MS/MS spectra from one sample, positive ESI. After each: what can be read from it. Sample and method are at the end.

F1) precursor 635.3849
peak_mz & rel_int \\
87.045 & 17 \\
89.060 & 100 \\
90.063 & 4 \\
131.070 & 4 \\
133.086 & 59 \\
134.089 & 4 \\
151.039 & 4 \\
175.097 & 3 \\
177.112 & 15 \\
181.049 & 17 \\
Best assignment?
Likely HO-PEG14-OH, OCCOCCOCCOCCOCCOCCOCCOCCOCCOCCOCCOCCOCCOCCO (C28H58O15, [M+H]+). Class: Organooxygen compounds. (p = 0.82). RT 2.6 min.
Peak formulas, by exact mass: 87.045 = C4H7O2+; 89.060 = C4H9O2+ (*CCOCCO); 131.070 = C6H11O3+; 133.086 = C6H13O3+ (*CCOCCOCCO); 177.112 = C8H17O4+ (*CCOCCOCCOCCO); 181.049 = C9H9O4+
Chance of each structure for C28H58O15 [M+H]+: 0.82 HO-PEG14-OH, OCCOCCOCCOCCOCCOCCOCCOCCOCCOCCOCCOCCOCCOCCO; 0.18 none of these

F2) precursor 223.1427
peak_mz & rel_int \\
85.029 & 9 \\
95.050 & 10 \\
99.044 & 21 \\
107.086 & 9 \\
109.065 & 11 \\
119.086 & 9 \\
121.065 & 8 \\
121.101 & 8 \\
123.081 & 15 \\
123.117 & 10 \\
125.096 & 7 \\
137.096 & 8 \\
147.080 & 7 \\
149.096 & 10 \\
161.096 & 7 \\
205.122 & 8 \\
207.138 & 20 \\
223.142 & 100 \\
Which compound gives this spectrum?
Low-mass fragments fit 149.096 C10H13O+, 137.096 C9H13O+, 125.096 C8H13O+, 123.117 C9H15+, 123.081 C8H11O+, 121.101 C9H13+, 121.065 C8H9O+, 119.086 C9H11+, 109.065 C7H9O+, 107.086 C8H11+, 99.044 C5H7O2+, 95.050 C6H7O+, 85.029 C4H5O2+. RT 2.2 min.

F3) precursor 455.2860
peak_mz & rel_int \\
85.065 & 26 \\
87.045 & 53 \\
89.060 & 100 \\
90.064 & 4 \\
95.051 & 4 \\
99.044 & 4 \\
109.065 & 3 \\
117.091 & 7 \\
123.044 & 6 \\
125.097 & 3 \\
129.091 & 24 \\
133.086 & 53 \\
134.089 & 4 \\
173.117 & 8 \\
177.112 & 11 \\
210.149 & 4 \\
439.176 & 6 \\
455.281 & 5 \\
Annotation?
Tentative composition C21H43O10+. (p = 0.51). RT 2.9 min.
Peak formulas, by exact mass: 85.065 = C5H9O+; 87.045 = C4H7O2+; 89.060 = C4H9O2+; 117.091 = C6H13O2+; 123.044 = C7H7O2+; 129.091 = C7H13O2+; 133.086 = C6H13O3+; 173.117 = C9H17O3+; 177.112 = C8H17O4+; 455.281 = C21H43O10+ precursor

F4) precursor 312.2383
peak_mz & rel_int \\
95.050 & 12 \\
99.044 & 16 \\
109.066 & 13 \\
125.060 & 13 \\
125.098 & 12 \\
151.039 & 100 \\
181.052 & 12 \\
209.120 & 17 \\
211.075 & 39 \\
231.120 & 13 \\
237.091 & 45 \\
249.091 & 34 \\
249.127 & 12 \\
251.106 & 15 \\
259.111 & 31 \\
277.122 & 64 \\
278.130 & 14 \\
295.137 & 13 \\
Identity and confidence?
Low-mass fragments fit 99.044 C5H7O2+, 95.050 C6H7O+. RT 2.3 min.

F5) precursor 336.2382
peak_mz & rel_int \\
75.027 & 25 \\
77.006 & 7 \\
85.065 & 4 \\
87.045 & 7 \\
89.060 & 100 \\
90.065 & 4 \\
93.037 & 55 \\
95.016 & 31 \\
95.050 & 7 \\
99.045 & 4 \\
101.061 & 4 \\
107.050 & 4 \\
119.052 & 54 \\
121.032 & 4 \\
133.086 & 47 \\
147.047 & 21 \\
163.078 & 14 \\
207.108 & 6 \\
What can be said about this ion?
Tentative composition C16H34NO6+. Some main peaks are unassigned, so the spectrum may be mixed. RT 2.9 min.

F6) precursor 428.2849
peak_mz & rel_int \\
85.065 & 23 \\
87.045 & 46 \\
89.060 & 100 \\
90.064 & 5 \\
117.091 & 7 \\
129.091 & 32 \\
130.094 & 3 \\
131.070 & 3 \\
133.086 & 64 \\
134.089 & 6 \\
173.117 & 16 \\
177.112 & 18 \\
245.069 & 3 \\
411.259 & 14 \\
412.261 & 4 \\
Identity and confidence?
Tentatively C=CCOCCOCCOCCOCCOCCOCCOCCOCCO (C19H38O9, [M+NH4]+). (p = 0.61). RT 2.8 min.
Peak formulas, by exact mass: 85.065 = C5H9O+; 87.045 = C4H7O2+; 89.060 = C4H9O2+; 117.091 = C6H13O2+; 129.091 = C7H13O2+; 133.086 = C6H13O3+; 173.117 = C9H17O3+; 177.112 = C8H17O4+; 411.259 = C19H39O9+ (NH3 lost)
Chance of each structure for C19H38O9 [M+NH4]+: 0.61 C=CCOCCOCCOCCOCCOCCOCCOCCOCCO; 0.05 C=C(C)OCCOCCOCCOCCOCCOCCOCCOCCO; 0.34 none of these

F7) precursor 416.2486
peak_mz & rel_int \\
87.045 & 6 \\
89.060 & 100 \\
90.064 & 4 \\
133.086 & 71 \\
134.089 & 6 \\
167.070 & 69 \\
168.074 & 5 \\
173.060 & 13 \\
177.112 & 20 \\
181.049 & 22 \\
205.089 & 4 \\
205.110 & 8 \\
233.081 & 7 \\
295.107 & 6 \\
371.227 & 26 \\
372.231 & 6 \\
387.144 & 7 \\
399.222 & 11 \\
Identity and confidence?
C17H38NO10+; most likely C17H34O10 as [M+NH4]+. No structure assigned. (p = 0.78). RT 2.3 min.
Peak formulas, by exact mass: 87.045 = C4H7O2+; 89.060 = C4H9O2+; 133.086 = C6H13O3+; 167.070 = C9H11O3+; 173.060 = C11H9O2+; 177.112 = C8H17O4+; 181.049 = C9H9O4+; 371.227 = C16H35O9+ (CH3NO lost); 399.222 = C17H35O10+ (NH3 lost)
Chance of each structure for C17H34O10 [M+NH4]+: 0.17 O=C(O)CCOCCOCCOCCOCCOCCOCCOCCO; 0.08 O=COCCOCCOCCOCCOCCOCCOCCOCCO (in silico); 0.75 none of these

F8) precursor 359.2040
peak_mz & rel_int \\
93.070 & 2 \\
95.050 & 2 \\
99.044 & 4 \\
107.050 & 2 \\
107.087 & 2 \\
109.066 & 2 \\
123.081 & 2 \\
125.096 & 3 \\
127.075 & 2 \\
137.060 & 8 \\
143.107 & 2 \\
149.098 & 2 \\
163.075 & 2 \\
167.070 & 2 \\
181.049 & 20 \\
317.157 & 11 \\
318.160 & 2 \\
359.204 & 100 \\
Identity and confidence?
Tentative composition C14H27N6O5+. Another ion of the same compound would help confirm this. (p = 0.79). RT 2.9 min.
Peak formulas, by exact mass: 93.070 = C7H9+; 95.050 = C6H7O+; 99.044 = C5H7O2+; 107.050 = C7H7O+; 123.081 = C8H11O+; 125.096 = C8H13O+; 127.075 = C7H11O2+; 137.060 = C8H9O2+; 143.107 = C8H15O2+; 163.075 = C10H11O2+ (C4H16N6O3 lost); 167.070 = C9H11O3+ (C5H16N6O2 lost); 181.049 = C9H9O4+ (C5H18N6O lost); 317.157 = C11H21N6O5+ (C3H6 lost); 359.204 = C14H27N6O5+ precursor

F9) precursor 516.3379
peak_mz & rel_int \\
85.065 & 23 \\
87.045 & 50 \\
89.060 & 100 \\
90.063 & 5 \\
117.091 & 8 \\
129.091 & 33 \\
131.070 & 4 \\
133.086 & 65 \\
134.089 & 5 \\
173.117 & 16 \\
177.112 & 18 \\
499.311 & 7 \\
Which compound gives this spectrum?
Tentative composition C23H50NO11+. (p = 0.67). RT 2.9 min.
Peak formulas, by exact mass: 85.065 = C5H9O+; 87.045 = C4H7O2+; 89.060 = C4H9O2+; 117.091 = C6H13O2+; 129.091 = C7H13O2+; 131.070 = C6H11O3+; 133.086 = C6H13O3+; 173.117 = C9H17O3+; 177.112 = C8H17O4+; 499.311 = C23H47O11+ (NH3 lost)
Chance of each structure for C23H46O11 [M+NH4]+: 0.15 C=CCOCCOCCOCCOCCOCCOCCOCCOCCOCCOCCO; 0.07 C=C(C)OCCOCCOCCOCCOCCOCCOCCOCCOCCOCCO (in silico); 0.78 none of these

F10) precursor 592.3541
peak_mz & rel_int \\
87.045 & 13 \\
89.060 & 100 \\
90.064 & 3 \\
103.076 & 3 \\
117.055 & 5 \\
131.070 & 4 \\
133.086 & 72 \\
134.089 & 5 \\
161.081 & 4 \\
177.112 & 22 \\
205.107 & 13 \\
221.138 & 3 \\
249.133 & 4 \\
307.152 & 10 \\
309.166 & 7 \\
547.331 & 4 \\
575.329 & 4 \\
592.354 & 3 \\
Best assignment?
C25H54NO14+; most likely C25H50O14 as [M+NH4]+. No structure assigned. (p = 0.84). RT 2.7 min.
Peak formulas, by exact mass: 87.045 = C4H7O2+; 89.060 = C4H9O2+; 117.055 = C5H9O3+; 131.070 = C6H11O3+; 133.086 = C6H13O3+; 177.112 = C8H17O4+; 205.107 = C9H17O5+; 547.331 = C24H51O13+ (CH3NO lost); 592.354 = C25H54NO14+ precursor
Chance of each structure for C25H50O14 [M+NH4]+: 0.13 O=C(O)CCOCCOCCOCCOCCOCCOCCOCCOCCOCCOCCOCCO; 0.12 O=COCCOCCOCCOCCOCCOCCOCCOCCOCCOCCOCCOCCO (in silico); 0.09 COC(=O)COCCOCCOCCOCCOCCOCCOCCOCCOCCOCCOCCO; 0.66 none of these

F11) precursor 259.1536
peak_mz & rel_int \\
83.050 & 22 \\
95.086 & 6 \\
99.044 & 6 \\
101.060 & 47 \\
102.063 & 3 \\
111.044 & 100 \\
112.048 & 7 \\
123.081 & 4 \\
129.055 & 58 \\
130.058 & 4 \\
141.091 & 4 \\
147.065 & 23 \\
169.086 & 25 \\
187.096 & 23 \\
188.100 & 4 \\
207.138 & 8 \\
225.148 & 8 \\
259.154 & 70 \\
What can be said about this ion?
Tentative composition C13H23O5+. (p = 0.67). RT 2.7 min.
Peak formulas, by exact mass: 83.050 = C5H7O+ (C8H16O4 lost); 95.086 = C7H11+ (C6H12O5 lost); 99.044 = C5H7O2+ (C8H16O3 lost); 101.060 = C5H9O2+ (C8H14O3 lost); 111.044 = C6H7O2+ (C7H16O3 lost); 123.081 = C8H11O+ (C5H12O4 lost); 129.055 = C6H9O3+ (C7H14O2 lost); 141.091 = C8H13O2+ (C5H10O3 lost); 147.065 = C6H11O4+ (C7H12O lost); 169.086 = C9H13O3+ (C4H10O2 lost); 187.096 = C9H15O4+ (C4H8O lost); 259.154 = C13H23O5+ precursor

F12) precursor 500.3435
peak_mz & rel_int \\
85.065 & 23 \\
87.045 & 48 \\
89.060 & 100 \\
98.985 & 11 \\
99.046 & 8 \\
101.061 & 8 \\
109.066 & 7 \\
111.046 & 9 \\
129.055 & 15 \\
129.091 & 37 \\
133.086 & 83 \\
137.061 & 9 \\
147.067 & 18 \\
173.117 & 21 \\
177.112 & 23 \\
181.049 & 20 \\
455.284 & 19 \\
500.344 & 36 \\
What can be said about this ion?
Low-mass fragments fit 173.117 C9H17O3+, 133.086 C6H13O3+, 129.091 C7H13O2+, 129.055 C6H9O3+, 89.060 C4H9O2+, 87.045 C4H7O2+, 85.065 C5H9O+. Often a marker: 133.086 (polyethylene glycol unit), 89.060 (polyethylene glycol unit); isomers are possible. RT 2.9 min.

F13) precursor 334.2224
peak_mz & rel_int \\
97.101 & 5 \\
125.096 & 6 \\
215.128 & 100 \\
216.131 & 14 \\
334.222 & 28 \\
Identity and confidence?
Ranked ion formulas (unconfirmed): C16H32NO6+ (score 0.71, explains 87%). Under C16H32NO6+: main product ions: 215.128 C11H19O4+, 125.096 C8H13O+, 97.101 C7H13+. RT 2.3 min.

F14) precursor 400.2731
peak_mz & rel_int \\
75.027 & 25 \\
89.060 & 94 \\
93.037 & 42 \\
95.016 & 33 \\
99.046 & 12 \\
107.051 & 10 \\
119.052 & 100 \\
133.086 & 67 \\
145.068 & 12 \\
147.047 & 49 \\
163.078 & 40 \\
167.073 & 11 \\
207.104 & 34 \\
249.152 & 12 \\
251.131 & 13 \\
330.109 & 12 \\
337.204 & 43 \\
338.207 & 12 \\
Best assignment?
Low-mass fragments fit 133.086 C6H13O3+, 89.060 C4H9O2+. Often a marker: 133.086 (polyethylene glycol unit), 89.060 (polyethylene glycol unit); isomers are possible. RT 2.9 min.

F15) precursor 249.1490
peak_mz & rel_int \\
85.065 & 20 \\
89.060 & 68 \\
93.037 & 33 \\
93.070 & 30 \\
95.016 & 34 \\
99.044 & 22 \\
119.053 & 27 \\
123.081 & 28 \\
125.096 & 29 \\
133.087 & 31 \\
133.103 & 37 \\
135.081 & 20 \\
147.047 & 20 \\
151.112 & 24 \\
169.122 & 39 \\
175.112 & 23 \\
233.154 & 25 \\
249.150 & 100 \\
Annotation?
C15H21O3+; most likely C15H20O3 as [M+H]+. No structure assigned. (p = 0.71). RT 2.7 min.
Peak formulas, by exact mass: 85.065 = C5H9O+ (C10H12O2 lost); 93.070 = C7H9+ (C8H12O3 lost); 99.044 = C5H7O2+ (C10H14O lost); 123.081 = C8H11O+ (C7H10O2 lost); 125.096 = C8H13O+ (C7H8O2 lost); 135.081 = C9H11O+ (C6H10O2 lost); 151.112 = C10H15O+ (C5H6O2 lost); 169.122 = C10H17O2+ (C5H4O lost); 175.112 = C12H15O+ (C3H6O2 lost); 249.150 = C15H21O3+ precursor

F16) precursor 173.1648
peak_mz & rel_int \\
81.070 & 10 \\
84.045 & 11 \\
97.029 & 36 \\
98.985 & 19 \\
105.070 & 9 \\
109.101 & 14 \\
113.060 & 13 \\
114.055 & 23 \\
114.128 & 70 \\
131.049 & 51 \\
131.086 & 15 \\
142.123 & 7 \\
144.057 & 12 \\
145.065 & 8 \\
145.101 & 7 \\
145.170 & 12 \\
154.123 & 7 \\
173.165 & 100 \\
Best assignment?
The ion is C9H21N2O+. Possibly formed in the source. RT 2.2 min.

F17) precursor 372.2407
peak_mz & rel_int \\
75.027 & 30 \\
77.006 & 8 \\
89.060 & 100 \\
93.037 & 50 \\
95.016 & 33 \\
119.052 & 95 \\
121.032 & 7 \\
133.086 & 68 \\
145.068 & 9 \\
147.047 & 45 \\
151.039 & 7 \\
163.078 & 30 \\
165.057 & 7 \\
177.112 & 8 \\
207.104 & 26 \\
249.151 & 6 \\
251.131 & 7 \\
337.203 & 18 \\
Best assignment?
Precursor loses H2O + NH3 to 337.203. Low-mass fragments fit 133.086 C6H13O3+, 89.060 C4H9O2+. Often a marker: 133.086 (polyethylene glycol unit), 89.060 (polyethylene glycol unit); isomers are possible. RT 2.9 min.

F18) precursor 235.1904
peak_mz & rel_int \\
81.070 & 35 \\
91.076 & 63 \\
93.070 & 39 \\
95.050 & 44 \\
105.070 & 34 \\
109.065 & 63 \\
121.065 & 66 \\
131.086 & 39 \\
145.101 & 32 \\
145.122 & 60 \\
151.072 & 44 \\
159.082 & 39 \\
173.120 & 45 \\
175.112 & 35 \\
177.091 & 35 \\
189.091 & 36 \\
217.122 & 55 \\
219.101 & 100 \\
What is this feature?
Low-mass fragments fit 145.122 C8H17O2+, 91.076 C4H11O2+. RT 2.6 min.

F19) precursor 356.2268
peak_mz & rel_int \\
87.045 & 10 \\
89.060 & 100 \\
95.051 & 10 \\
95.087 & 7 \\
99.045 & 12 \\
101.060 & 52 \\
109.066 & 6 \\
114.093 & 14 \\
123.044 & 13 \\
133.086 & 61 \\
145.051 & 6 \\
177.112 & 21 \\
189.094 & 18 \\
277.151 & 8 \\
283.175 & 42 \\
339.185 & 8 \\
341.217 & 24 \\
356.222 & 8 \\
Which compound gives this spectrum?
C15H34NO8+; most likely C15H30O8 as [M+NH4]+. No structure assigned. (p = 0.80). RT 2.1 min.
Peak formulas, by exact mass: 89.060 = C4H9O2+; 99.045 = C5H7O2+; 101.060 = C5H9O2+; 123.044 = C7H7O2+; 133.086 = C6H13O3+; 177.112 = C8H17O4+ (C7H17NO4 lost); 283.175 = C12H27O7+ (C3H7NO lost)

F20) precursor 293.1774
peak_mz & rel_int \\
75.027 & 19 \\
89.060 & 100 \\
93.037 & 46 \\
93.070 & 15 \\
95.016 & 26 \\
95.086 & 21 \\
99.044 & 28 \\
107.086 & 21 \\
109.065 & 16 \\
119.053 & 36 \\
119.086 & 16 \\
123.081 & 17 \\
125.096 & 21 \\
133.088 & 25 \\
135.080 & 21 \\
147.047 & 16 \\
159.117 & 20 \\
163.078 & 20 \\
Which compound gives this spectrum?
Ranked ion formulas (unconfirmed): C14H29O4S+ (score 0.52, explains 95%). The first would be C14H28O4S as [M+H]+. Under C14H29O4S+: assigned ions: 163.078 C7H15O2S+, 159.117 C12H15+, 147.047 C6H11O2S+, 135.080 C9H11O+, 125.096 C8H13O+, 123.081 C8H11O+, 119.086 C9H11+, 119.053 C5H11OS+, 109.065 C7H9O+, 107.086 C8H11+, 99.044 C5H7O2+, 95.086 C7H11+, 95.016 C2H7O2S+, 93.070 C7H9+, 93.037 C3H9OS+, 75.027 C3H7S+. RT 2.8 min.

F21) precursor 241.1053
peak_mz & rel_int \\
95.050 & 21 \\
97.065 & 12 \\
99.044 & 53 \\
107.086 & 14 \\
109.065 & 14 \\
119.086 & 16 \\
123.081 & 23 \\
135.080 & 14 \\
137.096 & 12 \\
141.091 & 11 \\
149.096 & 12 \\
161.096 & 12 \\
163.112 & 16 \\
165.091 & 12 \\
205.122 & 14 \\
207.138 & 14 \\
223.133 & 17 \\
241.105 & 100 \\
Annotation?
Tentative composition C10H18NaO5+. (p = 0.58). RT 2.3 min.
Peak formulas, by exact mass: 95.050 = C6H7O+ (C4H11NaO4 lost); 97.065 = C6H9O+ (C4H9NaO4 lost); 99.044 = C5H7O2+ (C5H11NaO3 lost); 107.086 = C8H11+ (C2H7NaO5 lost); 109.065 = C7H9O+ (C3H9NaO4 lost); 119.086 = C9H11+ (CH7NaO5 lost); 123.081 = C8H11O+ (C2H7NaO4 lost); 135.080 = C9H11O+ (CH7NaO4 lost); 137.096 = C9H13O+ (CH5NaO4 lost); 141.091 = C8H13O2+ (C2H5NaO3 lost); 149.096 = C10H13O+ (H5NaO4 lost); 165.091 = C10H13O2+ (H5NaO3 lost); 241.105 = C10H18NaO5+ precursor

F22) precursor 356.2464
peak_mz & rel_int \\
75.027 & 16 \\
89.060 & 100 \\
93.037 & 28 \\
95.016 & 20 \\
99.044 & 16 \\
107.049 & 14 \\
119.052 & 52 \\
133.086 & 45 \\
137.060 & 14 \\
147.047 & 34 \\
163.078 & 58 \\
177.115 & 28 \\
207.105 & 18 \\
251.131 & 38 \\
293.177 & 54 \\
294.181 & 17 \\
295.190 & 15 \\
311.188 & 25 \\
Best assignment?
Precursor loses C2H7N to 311.188. Low-mass fragments fit 137.060 C8H9O2+, 133.086 C6H13O3+, 107.049 C7H7O+, 99.044 C5H7O2+, 89.060 C4H9O2+. Often a marker: 133.086 (polyethylene glycol unit), 89.060 (polyethylene glycol unit); isomers are possible. RT 2.8 min.

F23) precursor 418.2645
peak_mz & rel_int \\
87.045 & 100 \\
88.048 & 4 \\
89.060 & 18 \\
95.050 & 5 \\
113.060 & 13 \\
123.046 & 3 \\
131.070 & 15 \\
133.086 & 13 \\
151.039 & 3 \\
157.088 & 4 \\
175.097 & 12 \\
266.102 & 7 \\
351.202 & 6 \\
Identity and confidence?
Tentatively COC(O)COCCOCCOCCOCCOCCOCCOCCO or a related isomer (C17H36O10, [M+NH4]+). (p = 0.50). RT 2.1 min.
Peak formulas, by exact mass: 87.045 = C4H7O2+; 89.060 = C4H9O2+; 95.050 = C6H7O+; 113.060 = C6H9O2+; 131.070 = C6H11O3+; 133.086 = C6H13O3+; 175.097 = C8H15O4+; 351.202 = C16H31O8+ (CH9NO2 lost)
Chance of each structure for C17H36O10 [M+NH4]+: 0.17 COC(O)COCCOCCOCCOCCOCCOCCOCCO; 0.83 none of these

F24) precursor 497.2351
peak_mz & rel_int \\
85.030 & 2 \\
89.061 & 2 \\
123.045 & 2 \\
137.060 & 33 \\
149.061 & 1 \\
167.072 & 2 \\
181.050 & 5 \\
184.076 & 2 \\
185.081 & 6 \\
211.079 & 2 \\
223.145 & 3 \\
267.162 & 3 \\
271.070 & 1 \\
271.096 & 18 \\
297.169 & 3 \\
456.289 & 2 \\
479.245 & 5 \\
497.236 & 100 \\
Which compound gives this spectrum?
Tentative composition C20H42KO11+. Another ion of the same compound would help confirm this. (p = 0.55). RT 2.3 min.
Peak formulas, by exact mass: 123.045 = C7H7O2+; 137.060 = C8H9O2+; 149.061 = C9H9O2+; 181.050 = C9H9O4+; 185.081 = C9H13O4+; 497.236 = C20H42KO11+ precursor

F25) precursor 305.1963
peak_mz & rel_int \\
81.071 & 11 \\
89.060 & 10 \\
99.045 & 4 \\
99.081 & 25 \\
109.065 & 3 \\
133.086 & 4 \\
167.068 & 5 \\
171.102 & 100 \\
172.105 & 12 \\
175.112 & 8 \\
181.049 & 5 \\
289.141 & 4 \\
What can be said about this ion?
Ranked ion formulas (unconfirmed): C15H29O6+ (score 0.46, explains 78%). Low-mass fragments fit 171.102 C9H15O3+, 99.081 C6H11O+, 89.060 C4H9O2+, 81.071 C6H9+. RT 2.5 min.

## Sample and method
Study organism: Bike
Mass spectrometer: Q Exactive
Study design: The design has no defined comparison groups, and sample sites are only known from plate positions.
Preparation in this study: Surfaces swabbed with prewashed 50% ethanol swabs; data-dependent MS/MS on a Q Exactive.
Extract: 50% ethanol swab
Material: swab of bike, helmet or lock surface
Setting: bike and helmet surfaces
Data set: Wide MS Course Human Habitat Group 1
